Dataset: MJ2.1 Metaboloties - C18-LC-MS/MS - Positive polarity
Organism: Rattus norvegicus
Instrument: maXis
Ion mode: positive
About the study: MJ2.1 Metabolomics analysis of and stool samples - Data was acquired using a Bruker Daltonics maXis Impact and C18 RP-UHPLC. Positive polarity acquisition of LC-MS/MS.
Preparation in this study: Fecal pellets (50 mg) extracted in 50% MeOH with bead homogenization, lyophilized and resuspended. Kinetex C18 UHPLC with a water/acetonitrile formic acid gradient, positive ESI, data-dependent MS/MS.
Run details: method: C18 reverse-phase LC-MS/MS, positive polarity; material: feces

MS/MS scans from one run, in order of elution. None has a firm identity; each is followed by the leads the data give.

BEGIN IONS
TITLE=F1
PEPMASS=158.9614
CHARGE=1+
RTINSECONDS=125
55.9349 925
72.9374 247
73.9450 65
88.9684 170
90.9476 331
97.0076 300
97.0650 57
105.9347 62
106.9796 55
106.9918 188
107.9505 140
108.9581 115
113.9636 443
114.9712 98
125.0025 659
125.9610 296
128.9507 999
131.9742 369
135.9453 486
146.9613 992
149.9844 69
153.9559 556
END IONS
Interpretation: Reads as inorganic or metal-containing ion. Confidence 0.80.

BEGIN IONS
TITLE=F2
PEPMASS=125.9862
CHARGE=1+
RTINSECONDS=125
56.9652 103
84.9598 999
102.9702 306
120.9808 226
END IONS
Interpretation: Reads as calcium adduct ion (CaC3H4NO2+). Confidence 0.65.

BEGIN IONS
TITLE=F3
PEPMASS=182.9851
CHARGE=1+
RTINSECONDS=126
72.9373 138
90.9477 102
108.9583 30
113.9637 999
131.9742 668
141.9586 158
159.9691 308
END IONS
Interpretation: Reads as inorganic or metal-containing ion. Confidence 0.80.

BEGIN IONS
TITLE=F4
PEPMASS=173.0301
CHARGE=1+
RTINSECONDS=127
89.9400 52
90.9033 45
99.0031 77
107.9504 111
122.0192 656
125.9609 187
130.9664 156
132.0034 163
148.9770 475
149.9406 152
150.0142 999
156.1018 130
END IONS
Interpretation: Reads as inorganic or metal-containing ion. Confidence 0.80.

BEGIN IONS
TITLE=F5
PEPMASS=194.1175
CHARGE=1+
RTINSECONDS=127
58.0656 181 C3H8N+
135.0440 535 C8H7O2+
149.0601 26 C9H9O2+
170.9735 30
176.9719 28
194.1175 999 precursor
END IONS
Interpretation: [M]+ of C11H16NO2; best candidate, uncertain: (4-carboxyphenyl)methyl-trimethylazanium, C[N+](C)(C)Cc1ccc(C(=O)O)cc1. Confidence 0.56.
Ranked candidates for C11H16NO2 [M]+: (4-carboxyphenyl)methyl-trimethylazanium, C[N+](C)(C)Cc1ccc(C(=O)O)cc1 (56%) | (3-carboxyphenyl)methyl-trimethylazanium, C[N+](C)(C)Cc1cccc(C(=O)O)c1 (6%) | something else (38%)

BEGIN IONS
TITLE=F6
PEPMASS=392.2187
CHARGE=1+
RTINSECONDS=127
57.0704 137 C4H9+
70.0654 207 C4H8N+
71.0858 118 C5H11+
72.0811 47 C4H10N+
84.0444 34
84.0809 44 C5H10N+
86.0965 816 C5H12N+
91.9271 30
105.0402 31
116.0706 654 C5H10NO2+
120.0804 45 C8H10N+
129.1021 38
136.0758 668 C8H10NO+
137.0785 36
149.0234 999 C8H5O3+
150.0267 122
167.0338 67 C8H7O4+
215.1399 56 C10H19N2O3+
249.1597 440 C14H21N2O2+
250.1668 30
277.1543 104 C15H21N2O3+
279.1325 54
END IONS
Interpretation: [M+H]+ of C20H29N3O5; a weak lead is Leu-Tyr-Pro, CC(C)CC(N)C(=O)NC(Cc1ccc(O)cc1)C(=O)N1CCCC1C(=O)O or something close to it. Confidence 0.52.

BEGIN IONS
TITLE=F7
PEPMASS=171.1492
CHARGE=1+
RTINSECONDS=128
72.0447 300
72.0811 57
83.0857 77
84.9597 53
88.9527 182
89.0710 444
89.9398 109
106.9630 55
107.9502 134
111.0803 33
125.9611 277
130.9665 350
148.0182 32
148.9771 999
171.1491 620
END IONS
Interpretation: Ion formula probably C9H19N2O+. Some main peaks are unassigned, so the spectrum may be mixed.

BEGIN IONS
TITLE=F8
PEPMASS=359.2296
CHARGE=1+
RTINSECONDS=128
56.0499 49 C3H6N+
70.0655 255 C4H8N+
72.0811 757 C4H10N+
81.0994 35
84.0446 85 C4H6NO+
84.0809 225 C5H10N+
85.0286 41 C4H5O2+
86.0965 999 C5H12N+
116.0705 177 C5H10NO2+
120.0807 40 C8H10N+
129.1024 236 C6H13N2O+
130.0500 38
132.1015 184 C6H14NO2+
169.1335 75 C9H17N2O+
182.1288 176 C9H16N3O+
183.1130 187 C9H15N2O2+
185.1648 51 C10H21N2O+
197.1283 51 C10H17N2O2+
201.1239 66 C9H17N2O3+
217.1380 54
242.1496 65 C11H20N3O3+
END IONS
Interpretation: [M+H]+ of C16H30N4O5; a weak lead is Gln-Val-Leu, CC(C)CC(NC(=O)C(NC(=O)C(N)CCC(N)=O)C(C)C)C(=O)O or something close to it. Confidence 0.51.
Ranked candidates for C16H30N4O5 [M+H]+: Gln-Val-Leu, CC(C)CC(NC(=O)C(NC(=O)C(N)CCC(N)=O)C(C)C)C(=O)O (17%) | Gln-Val-Ile, CCC(C)C(NC(=O)C(NC(=O)C(N)CCC(N)=O)C(C)C)C(=O)O (10%) | Gln-Leu-Val, CC(C)CC(NC(=O)C(N)CCC(N)=O)C(=O)NC(C(=O)O)C(C)C (5%) | something else (68%)

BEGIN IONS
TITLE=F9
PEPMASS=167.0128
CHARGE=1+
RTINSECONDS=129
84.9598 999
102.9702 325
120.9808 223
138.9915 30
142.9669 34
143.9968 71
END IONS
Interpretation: Reads as inorganic or metal-containing ion. Confidence 0.80.

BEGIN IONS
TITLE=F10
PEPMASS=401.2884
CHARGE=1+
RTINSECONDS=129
70.0655 758 C4H8N+
72.0810 442 C4H10N+
84.0809 61 C5H10N+
86.0967 521 C5H12N+
100.0760 133 C5H10NO+
110.0718 72 C5H8N3+
112.0873 129 C5H10N3+
116.0707 109 C5H10NO2+
136.0749 75 C8H10NO+
140.0685 101 C5H8N4O+•
159.1129 105 C7H15N2O2+
183.1488 68 C10H19N2O+
185.1653 94 C10H21N2O+
225.1710 108 C11H21N4O+
232.9282 66
245.7938 61
270.1907 69
271.1751 67 C12H23N4O3+
286.1758 78 C13H24N3O4+
288.2026 237 C12H26N5O3+
384.2592 74 C18H34N5O4+
401.2886 999 precursor
END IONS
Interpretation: Likely isoleucylleucylarginine, CCC(C)C(N)C(=O)NC(CC(C)C)C(=O)NC(CCCN=C(N)N)C(=O)O or a close isomer (C18H36N6O4, [M+H]+). Likely class: Polypeptides. Confidence 0.86.

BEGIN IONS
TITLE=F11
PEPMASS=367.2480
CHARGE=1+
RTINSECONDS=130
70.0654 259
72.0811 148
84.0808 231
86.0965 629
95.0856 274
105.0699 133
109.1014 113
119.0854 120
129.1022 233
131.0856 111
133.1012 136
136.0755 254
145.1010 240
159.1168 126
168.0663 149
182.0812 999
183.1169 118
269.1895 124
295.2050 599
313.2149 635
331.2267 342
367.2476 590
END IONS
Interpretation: Neutral losses: 2 H2O to 331.2267. Fragments with one fitting formula: 159.1168 C12H15+, 145.1010 C11H13+, 133.1012 C10H13+, 131.0856 C10H11+, 129.1022 C6H13N2O+, 119.0854 C9H11+, 109.1014 C8H13+, 105.0699 C8H9+, 95.0856 C7H11+, 86.0965 C5H12N+, 84.0808 C5H10N+, 72.0811 C4H10N+, 70.0654 C4H8N+. Possible markers: 86.0965 (leucine or isoleucine immonium), 84.0808 (lysine or pipecolate immonium), 70.0654 (proline immonium). No confident formula. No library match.

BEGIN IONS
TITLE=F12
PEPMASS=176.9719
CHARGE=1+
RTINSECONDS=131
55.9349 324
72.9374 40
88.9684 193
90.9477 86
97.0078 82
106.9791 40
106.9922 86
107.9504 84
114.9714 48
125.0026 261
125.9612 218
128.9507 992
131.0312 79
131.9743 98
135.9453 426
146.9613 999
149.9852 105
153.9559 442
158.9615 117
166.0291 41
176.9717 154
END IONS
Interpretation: Reads as inorganic or metal-containing ion. Confidence 0.80.

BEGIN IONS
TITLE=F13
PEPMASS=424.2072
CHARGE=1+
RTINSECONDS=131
70.0654 233 C4H8N+
72.0810 48 C4H10N+
84.0445 62 C4H6NO+
84.0808 107 C5H10N+
86.0965 999 C5H12N+
101.0709 48 C4H9N2O+
102.0553 164 C4H8NO2+
107.0849 44 C8H11+
129.1025 95 C6H13N2O+
136.0758 299 C8H10NO+
165.0547 294 C9H9O3+
182.0813 436 C9H12NO3+
197.1287 269 C10H17N2O2+
215.1389 522 C10H19N2O3+
243.1348 92 C11H19N2O4+
253.1951 266 C19H25+
271.2047 413 C19H27O+
415.7093 56
424.2071 59 precursor
END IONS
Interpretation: [M+H]+ of C20H29N3O7; a weak lead is Glu-Leu-Tyr, CC(C)CC(NC(=O)C(N)CCC(=O)O)C(=O)NC(Cc1ccc(O)cc1)C(=O)O or something close to it. Confidence 0.52.
Ranked candidates for C20H29N3O7 [M+H]+: Glu-Leu-Tyr, CC(C)CC(NC(=O)C(N)CCC(=O)O)C(=O)NC(Cc1ccc(O)cc1)C(=O)O (7%) | Leu-Glu-Tyr, CC(C)CC(N)C(=O)NC(CCC(=O)O)C(=O)NC(Cc1ccc(O)cc1)C(=O)O (5%) | Glu-Ile-Tyr, CCC(C)C(NC(=O)C(N)CCC(=O)O)C(=O)NC(Cc1ccc(O)cc1)C(=O)O (4%) | Ile-Glu-Tyr, CCC(C)C(N)C(=O)NC(CCC(=O)O)C(=O)NC(Cc1ccc(O)cc1)C(=O)O (3%) | something else (81%)

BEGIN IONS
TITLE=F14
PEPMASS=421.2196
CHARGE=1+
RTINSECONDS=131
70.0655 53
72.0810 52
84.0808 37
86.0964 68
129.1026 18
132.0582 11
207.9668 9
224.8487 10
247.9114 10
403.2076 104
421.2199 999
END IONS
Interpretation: Fragments with one fitting formula: 129.1026 C6H13N2O+, 86.0964 C5H12N+, 84.0808 C5H10N+, 72.0810 C4H10N+, 70.0655 C4H8N+. Possible markers: 86.0964 (leucine or isoleucine immonium), 84.0808 (lysine or pipecolate immonium), 70.0655 (proline immonium). Formula candidates: C18H33N2O9+ 0.24; C19H29N6O5+ 0.11. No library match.

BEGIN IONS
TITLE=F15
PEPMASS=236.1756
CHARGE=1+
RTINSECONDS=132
55.9348 30
70.0655 21
83.0857 20
84.0809 21
86.0966 80 C5H12N+
111.0917 574 C6H11N2+
120.0808 96 C8H10N+
126.0915 24 C7H12NO+
149.1075 25 C9H13N2+
163.1232 28 C10H15N2+
180.1023 17
201.9239 20
213.9220 102
236.1759 999 precursor
END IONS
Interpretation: Ion formula probably C13H22N3O+. Confidence 0.81.
